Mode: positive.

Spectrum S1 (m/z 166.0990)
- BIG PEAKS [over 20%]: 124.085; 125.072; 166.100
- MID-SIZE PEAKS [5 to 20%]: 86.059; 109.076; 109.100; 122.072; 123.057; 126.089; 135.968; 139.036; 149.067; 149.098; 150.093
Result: Small ions: 109.100 C8H13+, 109.076 C6H9N2+. Retention 12.7 min.

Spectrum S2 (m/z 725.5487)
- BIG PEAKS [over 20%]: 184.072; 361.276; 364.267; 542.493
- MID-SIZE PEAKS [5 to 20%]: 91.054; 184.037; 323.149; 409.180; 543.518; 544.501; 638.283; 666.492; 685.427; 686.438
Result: Small ions: 91.054 C7H7+. Retention 14.1 min.

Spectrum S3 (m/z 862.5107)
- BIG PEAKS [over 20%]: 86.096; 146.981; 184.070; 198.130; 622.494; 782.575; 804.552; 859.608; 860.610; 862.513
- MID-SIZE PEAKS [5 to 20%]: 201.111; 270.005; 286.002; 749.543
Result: Small ions: 86.096 C5H12N+. Retention 14.4 min.

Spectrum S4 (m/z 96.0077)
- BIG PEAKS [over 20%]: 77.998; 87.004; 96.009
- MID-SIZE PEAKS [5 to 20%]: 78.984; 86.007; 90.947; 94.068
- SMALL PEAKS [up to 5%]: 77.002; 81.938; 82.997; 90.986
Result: Neutral losses: H2O to 77.998. Best ion formula, uncertain: C4H2NO2+. May be an in-source fragment. Some main peaks are unassigned, so the spectrum may be mixed. Retention 15.0 min.

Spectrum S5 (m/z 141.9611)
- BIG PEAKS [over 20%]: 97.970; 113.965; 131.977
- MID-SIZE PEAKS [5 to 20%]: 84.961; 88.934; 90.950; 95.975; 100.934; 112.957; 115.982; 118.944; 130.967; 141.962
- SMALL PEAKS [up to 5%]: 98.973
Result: Likely inorganic or metal-containing ion. Retention 15.0 min.

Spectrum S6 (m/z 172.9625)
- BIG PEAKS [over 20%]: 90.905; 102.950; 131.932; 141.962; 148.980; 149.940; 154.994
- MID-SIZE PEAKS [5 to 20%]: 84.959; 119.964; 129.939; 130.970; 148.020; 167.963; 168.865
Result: Likely inorganic or metal-containing ion. Retention 15.0 min.

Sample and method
Species: Homo sapiens
MS platform: maXis 4G
Preparation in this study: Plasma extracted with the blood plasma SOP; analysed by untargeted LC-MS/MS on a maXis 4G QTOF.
Material: blood plasma
Clinical group: liver cirrhosis
Data set: Nobel twin study blood plasma
Repository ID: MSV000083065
